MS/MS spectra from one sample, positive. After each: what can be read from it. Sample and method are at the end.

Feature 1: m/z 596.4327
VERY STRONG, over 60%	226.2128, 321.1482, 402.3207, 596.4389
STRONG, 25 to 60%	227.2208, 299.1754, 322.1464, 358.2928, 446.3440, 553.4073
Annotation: Tentative composition C30H62NO10+. A better scan would help confirm this. Elutes at 325 s.

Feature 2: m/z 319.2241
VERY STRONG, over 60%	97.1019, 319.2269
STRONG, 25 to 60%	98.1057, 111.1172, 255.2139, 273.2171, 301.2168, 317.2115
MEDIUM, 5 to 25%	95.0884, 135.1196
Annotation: Tentative composition C20H31O3+. Elutes at 326 s.

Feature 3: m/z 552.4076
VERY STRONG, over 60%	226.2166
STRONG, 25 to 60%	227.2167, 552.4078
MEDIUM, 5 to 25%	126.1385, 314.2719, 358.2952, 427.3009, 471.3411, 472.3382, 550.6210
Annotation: No confident match or formula. Elutes at 327 s.

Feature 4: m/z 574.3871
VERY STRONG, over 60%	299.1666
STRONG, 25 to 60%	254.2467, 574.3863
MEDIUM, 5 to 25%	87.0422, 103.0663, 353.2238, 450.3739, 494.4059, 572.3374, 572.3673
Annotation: Candidate ion formulas, none certain: C30H57NO7P+ (78% of fragment height); C28H58NNaO7P+ (82% of fragment height). Fragments with one fitting formula: 87.0422 C4H7O2+. Elutes at 328 s.

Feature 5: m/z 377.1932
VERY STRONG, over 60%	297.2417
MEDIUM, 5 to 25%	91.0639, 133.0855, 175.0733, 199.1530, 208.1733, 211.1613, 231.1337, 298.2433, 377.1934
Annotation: C16H34NaO6S+; most likely C16H34O6S as [M+Na]+. No structure assigned. Confidence 0.74. Elutes at 329 s.
Peaks:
- 377.1934: precursor
- 297.2417: C16H34NaO3+ (loss of SO3)
- 199.1530: C12H23S+
- 133.0855: C6H13O3+
Possible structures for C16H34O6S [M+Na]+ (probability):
- 2-(2-dodecoxyethoxy)ethyl hydrogen sulfate, CCCCCCCCCCCCOCCOCCOS(=O)(=O)O, p=0.45
- not listed, p=0.55

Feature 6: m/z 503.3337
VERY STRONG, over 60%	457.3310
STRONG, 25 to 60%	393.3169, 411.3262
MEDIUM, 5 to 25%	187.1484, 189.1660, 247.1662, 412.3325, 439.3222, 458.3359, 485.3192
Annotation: C30H47O6+; most likely C30H46O6 as [M+H]+. No structure assigned. Confidence 0.84. Elutes at 330 s.
Peaks:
- 457.3310: C29H45O4+ (loss of CH2O2)
- 439.3222: C29H43O3+ (loss of CH2O2 + H2O)
- 411.3262: C28H43O2+ (loss of C2H4O4)
- 247.1662: C16H23O2+
- 187.1484: C14H19+
Possible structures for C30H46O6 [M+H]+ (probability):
- CC1(C)CCC2(C(=O)O)CCC3(C)C(=CCC4C(C)(CC(=O)O)C(C(C)(C)C(=O)O)CCC43C)C2C1, p=0.14
- Medicagenic acid, CC1(C)CCC2(C(=O)O)CCC3(C)C(=CCC4C5(C)CC(O)C(O)C(C)(C(=O)O)C5CCC43C)C2C1, p=0.08
- C=C(C)C1CCC2(C(=O)O)CCC3(C)C(CCC4C(C)(CC(=O)O)C(C(C)(C)C(=O)O)CCC43C)C12, p=0.04
- not listed, p=0.74

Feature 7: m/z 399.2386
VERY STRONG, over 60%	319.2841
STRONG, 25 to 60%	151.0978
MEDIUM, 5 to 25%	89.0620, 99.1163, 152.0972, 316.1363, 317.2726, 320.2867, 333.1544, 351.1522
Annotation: Tentative composition C18H39O7S+. A better scan would help confirm this. Confidence 0.57. Elutes at 332 s.
Peaks:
- 319.2841: C18H39O4+ (loss of SO3)
- 151.0978: C6H15O4+
- 99.1163: C7H15+
Possible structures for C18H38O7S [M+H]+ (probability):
- 2-[2-(2-dodecoxyethoxy)ethoxy]ethyl hydrogen sulfate, CCCCCCCCCCCCOCCOCCOCCOS(=O)(=O)O, p=0.21
- not listed, p=0.79

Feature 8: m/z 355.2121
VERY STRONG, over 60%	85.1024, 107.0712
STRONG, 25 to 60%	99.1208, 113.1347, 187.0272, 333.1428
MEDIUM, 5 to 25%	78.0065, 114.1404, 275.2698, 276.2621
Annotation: Tentative composition C16H35O6S+. This ion alone may not settle the call. Elutes at 333 s.

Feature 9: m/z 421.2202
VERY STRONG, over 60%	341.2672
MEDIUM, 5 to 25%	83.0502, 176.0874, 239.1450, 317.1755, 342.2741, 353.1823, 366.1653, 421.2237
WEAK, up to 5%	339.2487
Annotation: C18H38NaO7S+; most likely C18H38O7S as [M+Na]+. No structure assigned. A better scan would help confirm this. Confidence 0.83. Elutes at 333 s.
Peaks:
- 421.2237: precursor
- 341.2672: C18H38NaO4+ (loss of SO3)
- 339.2487: C18H36NaO4+ (loss of H2O3S)
- 239.1450: C12H24NaOS+
- 83.0502: C5H7O+
Possible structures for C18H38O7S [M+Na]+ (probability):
- 2-[2-(2-dodecoxyethoxy)ethoxy]ethyl hydrogen sulfate, CCCCCCCCCCCCOCCOCCOCCOS(=O)(=O)O, p=0.37
- not listed, p=0.63

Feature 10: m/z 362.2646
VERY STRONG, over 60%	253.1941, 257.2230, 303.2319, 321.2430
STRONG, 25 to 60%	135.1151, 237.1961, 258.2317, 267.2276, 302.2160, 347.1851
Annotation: Tentative composition C22H36NO3+. A better scan would help confirm this. Elutes at 335 s.

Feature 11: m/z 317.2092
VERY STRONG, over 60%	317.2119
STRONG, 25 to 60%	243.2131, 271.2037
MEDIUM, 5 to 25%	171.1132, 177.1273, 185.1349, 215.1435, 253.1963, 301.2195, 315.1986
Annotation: Tentative composition C20H29O3+. Elutes at 336 s.

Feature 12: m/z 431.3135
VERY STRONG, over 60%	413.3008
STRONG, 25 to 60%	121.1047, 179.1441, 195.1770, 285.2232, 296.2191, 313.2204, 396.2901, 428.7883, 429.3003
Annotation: Mass differences fit H2O to 413.3008. Elutes at 336 s.

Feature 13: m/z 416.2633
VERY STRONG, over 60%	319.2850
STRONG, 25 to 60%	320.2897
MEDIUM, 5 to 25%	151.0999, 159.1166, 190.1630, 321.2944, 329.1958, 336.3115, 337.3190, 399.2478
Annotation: Tentative composition C18H42NO7S+. A better scan would help confirm this. Confidence 0.64. Elutes at 339 s.
Peaks:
- 319.2850: C18H39O4+ (loss of H3NO3S)
- 190.1630: C10H24NS+
- 159.1166: C12H15+
Possible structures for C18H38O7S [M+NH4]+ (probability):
- 2-[2-(2-dodecoxyethoxy)ethoxy]ethyl hydrogen sulfate, CCCCCCCCCCCCOCCOCCOCCOS(=O)(=O)O, p=0.33
- not listed, p=0.67

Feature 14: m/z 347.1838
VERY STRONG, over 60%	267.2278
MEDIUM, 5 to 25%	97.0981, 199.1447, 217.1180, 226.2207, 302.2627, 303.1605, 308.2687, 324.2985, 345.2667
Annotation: Mass differences fit SO3 to 267.2278. Elutes at 340 s.

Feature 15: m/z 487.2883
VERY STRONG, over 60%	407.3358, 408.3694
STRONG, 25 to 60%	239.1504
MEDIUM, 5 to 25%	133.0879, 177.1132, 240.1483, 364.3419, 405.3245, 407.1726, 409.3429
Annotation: Tentative composition C22H47O9S+. A better scan would help confirm this. Elutes at 341 s.

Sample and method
Organism or sample type: Homo sapiens
Instrument: maXis
Preparation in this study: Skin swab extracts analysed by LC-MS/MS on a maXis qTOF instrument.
This injection: material: skin swab extract
Title: skin swabs
